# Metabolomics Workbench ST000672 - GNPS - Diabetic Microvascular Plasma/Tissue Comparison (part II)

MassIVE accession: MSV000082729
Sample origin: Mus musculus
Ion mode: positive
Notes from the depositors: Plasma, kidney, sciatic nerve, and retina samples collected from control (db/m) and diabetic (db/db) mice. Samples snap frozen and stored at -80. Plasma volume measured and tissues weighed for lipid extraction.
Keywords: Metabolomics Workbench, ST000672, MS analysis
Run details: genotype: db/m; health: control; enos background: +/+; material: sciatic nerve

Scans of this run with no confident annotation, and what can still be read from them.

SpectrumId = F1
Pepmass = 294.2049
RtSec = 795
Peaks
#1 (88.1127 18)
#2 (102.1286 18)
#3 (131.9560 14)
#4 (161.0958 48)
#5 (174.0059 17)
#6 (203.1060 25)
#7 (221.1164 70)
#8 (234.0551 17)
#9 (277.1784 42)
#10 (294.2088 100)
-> Mass differences fit NH3 to 277.1784. Tentative formulas, best first: C17H28NO3+ (49% of fragment height). Under C17H28NO3+: main product ions: 277.1784 C17H25O3+, 221.1164 C13H17O3+, 161.0958 C11H13O+, 102.1286 C6H16N+, 88.1127 C5H14N+. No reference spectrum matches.

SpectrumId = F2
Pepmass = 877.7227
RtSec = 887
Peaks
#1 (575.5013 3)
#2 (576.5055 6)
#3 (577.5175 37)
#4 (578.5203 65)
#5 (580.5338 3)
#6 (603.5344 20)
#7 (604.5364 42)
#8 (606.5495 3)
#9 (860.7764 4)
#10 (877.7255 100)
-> Best ion formula, uncertain: C55H98NaO6+. The call may need more than this one scan. Estimated probability 0.65.

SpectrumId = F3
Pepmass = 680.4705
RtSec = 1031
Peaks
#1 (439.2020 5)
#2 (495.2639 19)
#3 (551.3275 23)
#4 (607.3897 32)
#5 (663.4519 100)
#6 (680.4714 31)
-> Tentative formulas, best first: C35H70NO9S+ (100% of fragment height). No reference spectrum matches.

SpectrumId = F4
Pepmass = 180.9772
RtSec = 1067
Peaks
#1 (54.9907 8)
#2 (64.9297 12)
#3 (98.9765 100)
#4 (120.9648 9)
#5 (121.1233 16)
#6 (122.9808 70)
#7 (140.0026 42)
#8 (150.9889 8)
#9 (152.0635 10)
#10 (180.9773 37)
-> Reads as inorganic or metal-containing ion. Estimated probability 0.80.

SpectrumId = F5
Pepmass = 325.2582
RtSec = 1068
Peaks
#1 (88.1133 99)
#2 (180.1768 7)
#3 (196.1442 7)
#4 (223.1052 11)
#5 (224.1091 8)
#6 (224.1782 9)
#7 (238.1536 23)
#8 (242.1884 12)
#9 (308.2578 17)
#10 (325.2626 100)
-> No formula scored well. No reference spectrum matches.

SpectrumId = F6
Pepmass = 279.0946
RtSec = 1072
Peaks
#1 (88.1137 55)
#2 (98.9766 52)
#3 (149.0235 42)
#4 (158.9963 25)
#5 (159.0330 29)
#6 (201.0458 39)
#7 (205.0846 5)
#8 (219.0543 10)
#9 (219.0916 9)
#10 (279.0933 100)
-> Composition C18H16OP+; not identified further. Some main peaks are unassigned, so the spectrum may be mixed.

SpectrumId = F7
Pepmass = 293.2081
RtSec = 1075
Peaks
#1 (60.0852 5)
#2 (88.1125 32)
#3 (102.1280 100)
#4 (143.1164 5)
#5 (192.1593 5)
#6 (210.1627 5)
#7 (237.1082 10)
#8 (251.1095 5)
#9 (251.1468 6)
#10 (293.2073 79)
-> By mass alone: 102.1280 C6H16N+, 88.1125 C5H14N+. No formula scored well. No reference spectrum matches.

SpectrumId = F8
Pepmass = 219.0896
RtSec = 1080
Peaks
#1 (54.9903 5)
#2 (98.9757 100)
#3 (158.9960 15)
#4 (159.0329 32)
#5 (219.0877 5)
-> Reads as metal adduct ion. Estimated probability 0.71.

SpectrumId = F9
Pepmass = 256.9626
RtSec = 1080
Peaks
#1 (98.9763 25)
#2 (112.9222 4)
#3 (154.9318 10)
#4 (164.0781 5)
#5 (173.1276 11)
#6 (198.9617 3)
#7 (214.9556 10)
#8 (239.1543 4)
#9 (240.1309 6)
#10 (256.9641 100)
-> Reads as inorganic or metal-containing ion. Estimated probability 0.80.

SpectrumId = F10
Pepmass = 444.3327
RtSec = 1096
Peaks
#1 (132.1367 16)
#2 (175.9204 17)
#3 (185.1172 38) [C10H17O3+]
#4 (217.9675 27)
#5 (235.9774 16)
#6 (315.1804 53) [C16H27O6+ (loss of C8H19N)]
#7 (323.9608 19)
#8 (427.3062 88) [C24H43O6+ (loss of NH3)]
#9 (427.3695 22)
#10 (444.3323 100) [C24H46NO6+ precursor]
-> C24H46NO6+; most likely C24H42O6 as [M+NH4]+. No structure assigned. Estimated probability 0.89.
Possible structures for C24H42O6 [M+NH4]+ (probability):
  CC(C)(C)CC(C)(C)c1ccc(OCCOCCOCCOCCOCCO)cc1 0.53
  not listed 0.47

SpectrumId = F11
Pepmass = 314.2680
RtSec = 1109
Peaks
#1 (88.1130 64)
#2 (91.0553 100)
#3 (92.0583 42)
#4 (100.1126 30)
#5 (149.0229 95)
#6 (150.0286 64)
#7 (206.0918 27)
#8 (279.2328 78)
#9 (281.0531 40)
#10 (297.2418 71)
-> Mass differences fit NH3 to 297.2418, H2O + NH3 to 279.2328. By mass alone: 100.1126 C6H14N+, 88.1130 C5H14N+. No formula scored well. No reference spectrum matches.

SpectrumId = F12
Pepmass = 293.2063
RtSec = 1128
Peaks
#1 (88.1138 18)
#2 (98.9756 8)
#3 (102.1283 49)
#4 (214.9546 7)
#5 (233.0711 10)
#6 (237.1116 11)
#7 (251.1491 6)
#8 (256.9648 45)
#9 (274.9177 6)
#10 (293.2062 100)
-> By mass alone: 102.1283 C6H16N+. No formula scored well. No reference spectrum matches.

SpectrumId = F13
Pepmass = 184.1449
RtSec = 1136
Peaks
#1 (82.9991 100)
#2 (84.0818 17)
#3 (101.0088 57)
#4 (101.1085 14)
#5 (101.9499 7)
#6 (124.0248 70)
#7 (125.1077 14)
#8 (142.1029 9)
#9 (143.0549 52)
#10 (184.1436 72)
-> Best ion formula, uncertain: C9H18N3O+. The call may need more than this one scan. Some main peaks are unassigned, so the spectrum may be mixed.

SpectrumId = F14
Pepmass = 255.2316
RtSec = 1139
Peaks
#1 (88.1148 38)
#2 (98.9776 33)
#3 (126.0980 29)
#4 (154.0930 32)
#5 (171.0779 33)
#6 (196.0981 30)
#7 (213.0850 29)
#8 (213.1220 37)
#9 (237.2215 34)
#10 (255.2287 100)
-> Mass differences fit H2O to 237.2215. No formula scored well. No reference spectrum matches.
